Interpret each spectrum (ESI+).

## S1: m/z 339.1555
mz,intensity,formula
339.1553,100,C16H23N2O6+ (precursor)
322.1284,37,C16H20NO6+ (loss of NH3)
321.1440,67,C16H21N2O5+ (loss of H2O)
321.1057,11,
307.1301,10,C15H19N2O5+ (loss of CH4O)
304.1152,18,
303.1277,28,
294.1332,26,C15H20NO5+ (loss of CH3NO)
293.1454,19,
285.1137,11,
279.1333,10,C14H19N2O4+ (loss of C2H4O2)
276.1235,19,C15H18NO4+ (loss of CH5NO2)
275.1317,21,
261.1165,10,
257.1184,16,
248.1289,13,C14H18NO3+ (loss of C2H5NO3)
239.1076,9,
233.1145,9,
231.1010,8,C14H15O3+ (loss of C2H8N2O3)
229.1219,15,C15H17O2+ (loss of CH6N2O4)
215.1068,18,C14H15O2+ (loss of C2H8N2O4)
206.1180,8,C12H16NO2+ (loss of C4H7NO4)
201.0913,9,C13H13O2+ (loss of C3H10N2O4)
189.0910,22,C12H13O2+ (loss of C4H10N2O4)
187.1121,14,C13H15O+ (loss of C3H8N2O5)
173.0967,11,C12H13O+ (loss of C4H10N2O5)
161.0965,10,C11H13O+ (loss of C5H10N2O5)
159.1166,9,C12H15+ (loss of C4H8N2O6)
159.0804,11,C11H11O+ (loss of C5H12N2O5)
157.1016,8,C12H13+ (loss of C4H10N2O6)
152.0704,10,C8H10NO2+ (loss of C8H13NO4)
145.1014,12,C11H13+ (loss of C5H10N2O6)
138.0915,12,C8H12NO+
124.0760,15,C7H10NO+
119.0859,9,C9H11+
109.0650,8,C7H9O+
Interpretation: Tentative composition C16H23N2O6+. Observed at 3.6 min.

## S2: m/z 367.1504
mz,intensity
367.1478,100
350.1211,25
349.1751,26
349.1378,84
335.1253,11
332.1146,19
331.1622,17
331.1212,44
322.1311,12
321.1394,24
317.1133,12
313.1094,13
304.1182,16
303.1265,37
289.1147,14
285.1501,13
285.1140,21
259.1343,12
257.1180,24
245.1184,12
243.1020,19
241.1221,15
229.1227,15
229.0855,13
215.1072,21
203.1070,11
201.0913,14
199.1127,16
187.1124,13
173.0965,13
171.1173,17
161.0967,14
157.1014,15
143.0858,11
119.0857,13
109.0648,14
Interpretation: Precursor loses CH4O to 335.1253, H2O + NH3 to 332.1146. Low-mass fragments fit 171.1173 C13H15+, 157.1014 C12H13+, 143.0858 C11H11+, 119.0857 C9H11+, 109.0648 C7H9O+. Observed at 3.5 min.

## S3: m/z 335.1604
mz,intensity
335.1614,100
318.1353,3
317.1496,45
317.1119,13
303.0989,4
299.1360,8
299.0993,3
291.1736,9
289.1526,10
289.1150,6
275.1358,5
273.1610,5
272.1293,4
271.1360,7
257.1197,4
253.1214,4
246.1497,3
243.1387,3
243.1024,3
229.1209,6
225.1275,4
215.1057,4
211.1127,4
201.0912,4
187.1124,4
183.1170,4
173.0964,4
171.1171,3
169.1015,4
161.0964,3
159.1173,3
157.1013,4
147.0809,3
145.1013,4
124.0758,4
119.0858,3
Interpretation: Tentative composition C17H23N2O5+. Observed at 3.7 min.

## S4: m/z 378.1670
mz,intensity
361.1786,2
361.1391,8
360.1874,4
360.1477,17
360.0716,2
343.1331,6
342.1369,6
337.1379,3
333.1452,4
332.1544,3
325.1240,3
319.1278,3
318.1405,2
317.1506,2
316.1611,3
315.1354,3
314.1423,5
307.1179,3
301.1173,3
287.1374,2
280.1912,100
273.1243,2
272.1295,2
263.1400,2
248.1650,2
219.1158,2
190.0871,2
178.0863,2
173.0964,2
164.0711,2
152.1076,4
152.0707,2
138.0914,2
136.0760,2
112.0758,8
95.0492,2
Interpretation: Precursor loses H3PO4 to 280.1912. Low-mass fragments fit 112.0758 C6H10NO+. Observed at 3.4 min.

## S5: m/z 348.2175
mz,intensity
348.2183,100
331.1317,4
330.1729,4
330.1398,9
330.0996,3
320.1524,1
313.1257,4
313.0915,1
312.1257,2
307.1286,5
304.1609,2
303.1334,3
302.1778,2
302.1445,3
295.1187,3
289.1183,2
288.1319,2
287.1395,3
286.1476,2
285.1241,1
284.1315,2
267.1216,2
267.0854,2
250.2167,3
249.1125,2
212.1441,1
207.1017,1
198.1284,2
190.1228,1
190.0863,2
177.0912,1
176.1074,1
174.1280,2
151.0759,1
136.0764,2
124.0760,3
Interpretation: Low-mass fragments fit 174.1280 C12H16N+, 151.0759 C9H11O2+, 124.0760 C7H10NO+. Observed at 3.4 min.

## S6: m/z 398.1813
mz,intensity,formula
398.1794,100,C19H28NO8+ (precursor)
381.1627,24,
381.1183,15,
380.1741,25,
380.1282,8,
363.1476,41,
363.1003,16,
362.1640,13,
362.1231,7,
354.2259,7,
345.1330,29,C19H21O6+ (loss of 2 H2O + NH3)
335.1500,12,C18H23O6+ (loss of CH5NO2)
335.1129,10,C17H19O7+ (loss of C2H9NO)
334.1317,8,
327.1226,11,C19H19O5+ (loss of H9NO3)
317.1392,19,C18H21O5+ (loss of CH7NO3)
317.1014,13,C17H17O6+ (loss of C2H11NO2)
316.1575,6,
299.1269,13,
299.0912,6,C17H15O5+ (loss of C2H13NO3)
281.1180,7,C18H17O3+ (loss of CH11NO5)
271.1331,6,C17H19O3+ (loss of C2H9NO5)
253.1222,9,C17H17O2+ (loss of C2H11NO6)
245.1167,6,C15H17O3+ (loss of C4H11NO5)
229.1221,7,C15H17O2+ (loss of C4H11NO6)
217.0858,6,C13H13O3+ (loss of C6H15NO5)
213.0914,6,C14H13O2+ (loss of C5H15NO6)
211.1100,7,
204.1021,11,C12H14NO2+ (loss of C7H14O6)
192.1019,25,C11H14NO2+
163.0754,6,C10H11O2+
157.1012,7,C12H13+
146.0961,9,
114.0549,9,
109.0648,7,C7H9O+
83.0493,6,C5H7O+
Interpretation: Tentative composition C19H28NO8+. Observed at 3.4 min.

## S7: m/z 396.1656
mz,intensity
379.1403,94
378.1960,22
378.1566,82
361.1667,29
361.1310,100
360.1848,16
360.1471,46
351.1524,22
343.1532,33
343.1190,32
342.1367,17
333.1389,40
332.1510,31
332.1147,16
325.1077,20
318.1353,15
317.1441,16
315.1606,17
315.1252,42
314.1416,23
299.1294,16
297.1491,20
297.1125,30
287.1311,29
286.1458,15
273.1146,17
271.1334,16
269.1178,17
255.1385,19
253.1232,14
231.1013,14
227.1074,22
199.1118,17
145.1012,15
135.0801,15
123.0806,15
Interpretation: Precursor loses NH3 to 379.1403. Low-mass fragments fit 145.1012 C11H13+, 135.0801 C9H11O+, 123.0806 C8H11O+. Observed at 3.7 min.

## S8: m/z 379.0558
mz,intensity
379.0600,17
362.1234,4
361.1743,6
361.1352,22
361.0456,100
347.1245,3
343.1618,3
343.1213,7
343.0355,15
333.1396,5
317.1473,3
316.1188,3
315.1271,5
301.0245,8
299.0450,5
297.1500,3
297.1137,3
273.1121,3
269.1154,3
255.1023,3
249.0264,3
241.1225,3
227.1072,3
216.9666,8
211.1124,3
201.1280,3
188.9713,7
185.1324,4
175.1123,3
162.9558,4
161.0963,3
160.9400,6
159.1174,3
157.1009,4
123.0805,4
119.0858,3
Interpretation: Precursor loses H2O to 361.0456, 2 H2O to 343.0355. Tentative formulas, best first: C16H17ClNaO7+ 0.17; C15H17NaO8P+ 0.16. Observed at 3.5 min.

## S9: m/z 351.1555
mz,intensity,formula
351.1552,100,C17H23N2O6+ (precursor)
334.1284,9,C17H20NO6+ (loss of NH3)
333.1800,5,
333.1440,51,C17H21N2O5+ (loss of H2O)
319.1266,4,
316.1176,5,C17H18NO5+ (loss of H2O + NH3)
315.1285,11,
306.1316,4,
305.1459,12,
291.1330,7,
288.1226,6,C16H18NO4+ (loss of CH5NO2)
287.1330,13,
273.1155,4,
269.1184,6,
259.1320,6,
253.1995,6,
245.1189,5,
244.1339,4,C15H18NO2+ (loss of C2H5NO4)
241.1227,7,C16H17O2+ (loss of CH6N2O4)
227.1060,5,C15H15O2+ (loss of C2H8N2O4)
213.0916,4,C14H13O2+ (loss of C3H10N2O4)
203.1064,4,C13H15O2+ (loss of C4H8N2O4)
199.1118,6,C14H15O+ (loss of C3H8N2O5)
189.0902,4,C12H13O2+ (loss of C5H10N2O4)
185.0956,4,C13H13O+ (loss of C4H10N2O5)
173.1324,4,C13H17+ (loss of C4H6N2O6)
173.0961,6,C12H13O+ (loss of C5H10N2O5)
171.1165,4,C13H15+ (loss of C4H8N2O6)
163.0754,6,C10H11O2+ (loss of C7H12N2O4)
161.0957,5,C11H13O+ (loss of C6H10N2O5)
157.1013,6,C12H13+ (loss of C5H10N2O6)
150.0914,4,C9H12NO+
145.1018,4,C11H13+
135.0805,4,C9H11O+
124.0759,5,C7H10NO+
109.0649,4,C7H9O+
Interpretation: Tentative composition C17H23N2O6+. A better scan would help confirm this. Observed at 3.6 min.
Candidates for C17H22N2O6 [M+H]+, with the chance of each: NC1C2C(CC(=O)O)OCC=C3CN4CCC1(C(=O)C(=O)O)C4CC32 15%; something else 85%

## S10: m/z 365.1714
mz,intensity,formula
365.1719,100,C18H25N2O6+ (precursor)
348.1511,11,
347.1597,33,C18H23N2O5+ (loss of H2O)
347.1202,21,
333.1456,5,C17H21N2O5+ (loss of CH4O)
330.1360,5,
329.1453,12,
329.1052,6,
324.1457,6,
319.1626,5,
319.1264,9,
305.1447,4,
302.1404,5,
301.1482,8,
301.1096,7,
287.1361,6,C13H21NO6+•
283.1341,7,
283.0994,4,
258.1131,4,C15H16NO3+ (loss of C3H9NO3)
257.1190,5,
255.1388,4,C17H19O2+ (loss of CH6N2O4)
245.1173,4,C15H17O3+ (loss of C3H8N2O3)
241.1227,5,C16H17O2+ (loss of C2H8N2O4)
241.0865,4,C15H13O3+ (loss of C3H12N2O3)
227.1067,6,C15H15O2+ (loss of C3H10N2O4)
215.1073,5,C14H15O2+ (loss of C4H10N2O4)
213.0918,5,C14H13O2+ (loss of C4H12N2O4)
199.1119,4,C14H15O+ (loss of C4H10N2O5)
197.0964,5,C14H13O+ (loss of C4H12N2O5)
187.0758,5,C12H11O2+ (loss of C6H14N2O4)
185.0961,4,C13H13O+ (loss of C5H12N2O5)
157.1012,6,C12H13+
152.0710,5,C8H10NO2+
145.1014,5,C11H13+
143.0856,5,C11H11+
95.0494,4,C6H7O+
Interpretation: Tentative composition C18H25N2O6+. Another ion of the same compound would help confirm this. Observed at 3.4 min.

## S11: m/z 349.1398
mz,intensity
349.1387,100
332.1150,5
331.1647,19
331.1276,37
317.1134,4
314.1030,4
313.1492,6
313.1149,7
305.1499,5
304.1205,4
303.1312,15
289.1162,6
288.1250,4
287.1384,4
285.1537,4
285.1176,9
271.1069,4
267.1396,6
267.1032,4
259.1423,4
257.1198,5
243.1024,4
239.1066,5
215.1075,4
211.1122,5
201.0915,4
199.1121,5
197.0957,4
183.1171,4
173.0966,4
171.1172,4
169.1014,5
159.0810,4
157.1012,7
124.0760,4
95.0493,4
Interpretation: Ion formula C17H21N2O6+; adduct and structure open. A better scan would help confirm this. Observed at 3.5 min.

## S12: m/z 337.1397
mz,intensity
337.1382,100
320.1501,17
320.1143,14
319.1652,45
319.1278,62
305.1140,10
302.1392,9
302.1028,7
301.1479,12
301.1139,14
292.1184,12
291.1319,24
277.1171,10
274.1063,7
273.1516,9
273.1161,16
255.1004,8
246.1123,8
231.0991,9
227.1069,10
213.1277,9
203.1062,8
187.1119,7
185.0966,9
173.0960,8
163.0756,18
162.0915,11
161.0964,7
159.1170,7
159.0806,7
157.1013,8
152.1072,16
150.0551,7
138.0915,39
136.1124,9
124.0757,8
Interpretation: C16H21N2O6+; most likely C16H20N2O6 as [M+H]+. No structure assigned. Observed at 3.6 min.

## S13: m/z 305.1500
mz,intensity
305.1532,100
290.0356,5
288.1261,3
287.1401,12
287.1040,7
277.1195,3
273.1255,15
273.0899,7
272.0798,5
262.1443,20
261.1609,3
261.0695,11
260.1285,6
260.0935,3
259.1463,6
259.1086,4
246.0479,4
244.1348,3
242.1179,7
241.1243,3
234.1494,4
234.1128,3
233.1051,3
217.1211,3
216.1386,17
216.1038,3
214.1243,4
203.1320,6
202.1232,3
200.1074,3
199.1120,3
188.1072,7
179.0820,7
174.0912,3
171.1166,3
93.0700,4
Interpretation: Precursor loses H2O to 287.1401, HNCO to 262.1443, CH3NO to 260.1285, C2H6O to 259.1086. Low-mass fragments fit 171.1166 C13H15+, 93.0700 C7H9+. Observed at 3.7 min.

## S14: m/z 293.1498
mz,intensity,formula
293.1512,100,C15H21N2O4+ (precursor)
276.1236,9,C15H18NO4+ (loss of NH3)
275.1393,41,C15H19N2O3+ (loss of H2O)
275.1032,9,
261.1243,4,C14H17N2O3+ (loss of CH4O)
258.1134,4,C15H16NO3+ (loss of H2O + NH3)
257.1276,5,
249.1606,5,C14H21N2O2+ (loss of CO2)
248.1285,15,C14H18NO3+ (loss of CH3NO)
248.0920,3,C13H14NO4+ (loss of C2H7N)
247.1460,13,
247.1070,5,C13H15N2O3+ (loss of C2H6O)
234.1127,3,C13H16NO3+ (loss of C2H5NO)
233.1298,12,
232.1340,3,C14H18NO2+ (loss of CH3NO2)
231.1510,4,
231.1160,2,
230.1185,5,C14H16NO2+ (loss of CH5NO2)
229.1237,2,
216.1027,2,C13H14NO2+ (loss of C2H7NO2)
204.1391,3,C13H18NO+ (loss of C2H3NO3)
204.1023,3,C12H14NO2+ (loss of C3H7NO2)
202.1232,2,C13H16NO+ (loss of C2H5NO3)
187.1112,3,C13H15O+ (loss of C2H6N2O3)
178.1226,4,C11H16NO+ (loss of C4H5NO3)
176.1070,4,C11H14NO+ (loss of C4H7NO3)
175.0994,6,C11H13NO+•
174.0914,3,C11H12NO+ (loss of C4H9NO3)
173.0965,3,C12H13O+ (loss of C3H8N2O3)
162.0909,2,C10H12NO+ (loss of C5H9NO3)
159.1166,3,C12H15+ (loss of C3H6N2O4)
159.0808,3,C11H11O+ (loss of C4H10N2O3)
133.1013,3,C10H13+ (loss of C5H8N2O4)
131.0861,2,C10H11+ (loss of C5H10N2O4)
124.0761,4,C7H10NO+ (loss of C8H11NO3)
119.0856,2,C9H11+ (loss of C6H10N2O4)
Interpretation: C15H21N2O4+; most likely C15H20N2O4 as [M+H]+. No structure assigned. Observed at 3.6 min.
Candidates for C15H20N2O4 [M+H]+, with the chance of each: Bripiodionen, CC(C)C1OC(=C2C(=O)C(CC(N)=O)N=C2O)C=CC1C 6%; Epiderstatin, CC1CC(C)C(O)=NC1=CC(=O)CC1CC(=O)N=C(O)C1 5%; something else 89%

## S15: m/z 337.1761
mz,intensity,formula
337.1769,100,C17H25N2O5+ (precursor)
320.1140,9,
319.1652,21,C17H23N2O4+ (loss of H2O)
319.1273,44,
305.1130,5,
301.1521,19,
301.1117,9,
292.1133,7,
291.1305,14,
277.1193,22,C14H17N2O4+ (loss of C3H8O)
275.1756,16,C16H23N2O2+ (loss of CH2O3)
274.1052,6,
273.1536,8,
273.1139,12,
257.1642,5,C16H21N2O+ (loss of CH4O4)
255.1378,6,
245.1147,7,
231.1030,6,
230.1185,6,C14H16NO2+ (loss of C3H9NO3)
227.1067,7,C15H15O2+ (loss of C2H10N2O3)
218.1179,5,C13H16NO2+ (loss of C4H9NO3)
213.1270,5,C15H17O+ (loss of C2H8N2O4)
213.0905,6,C14H13O2+ (loss of C3H12N2O3)
203.1067,6,C13H15O2+ (loss of C4H10N2O3)
199.1118,6,C14H15O+ (loss of C3H10N2O4)
190.1228,17,C12H16NO+ (loss of C5H9NO4)
189.0910,7,C12H13O2+ (loss of C5H12N2O3)
187.1117,7,C13H15O+ (loss of C4H10N2O4)
185.0961,7,C13H13O+ (loss of C4H12N2O4)
182.1180,10,C10H16NO2+ (loss of C7H9NO3)
159.1169,6,C12H15+ (loss of C5H10N2O5)
157.1016,7,C12H13+ (loss of C5H12N2O5)
145.1011,6,C11H13+ (loss of C6H12N2O5)
138.0915,41,C8H12NO+ (loss of C9H13NO4)
124.0761,6,C7H10NO+
110.0602,15,C6H8NO+
Interpretation: Tentative composition C17H25N2O5+. Another ion of the same compound would help confirm this. Observed at 3.8 min.

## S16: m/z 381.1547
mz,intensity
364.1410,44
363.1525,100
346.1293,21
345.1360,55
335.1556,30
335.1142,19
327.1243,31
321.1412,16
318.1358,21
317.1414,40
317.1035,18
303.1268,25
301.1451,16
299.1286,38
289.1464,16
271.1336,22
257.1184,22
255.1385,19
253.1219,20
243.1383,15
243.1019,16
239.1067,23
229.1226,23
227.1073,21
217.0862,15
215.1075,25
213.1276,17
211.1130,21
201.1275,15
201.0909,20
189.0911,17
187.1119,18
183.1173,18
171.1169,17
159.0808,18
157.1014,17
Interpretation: Precursor loses 3 H2O to 327.1243, C6H12O6 to 201.0909. Low-mass fragments fit 171.1169 C13H15+, 157.1014 C12H13+. Observed at 3.6 min.

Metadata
Source given for the study: environmental samples
Mass spectrometer: Q Exactive
Sample: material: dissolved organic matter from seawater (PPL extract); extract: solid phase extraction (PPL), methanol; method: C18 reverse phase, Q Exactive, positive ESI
Title: Lab ETNP 2017 and 2018
Keywords: DOM, marine metabolomes
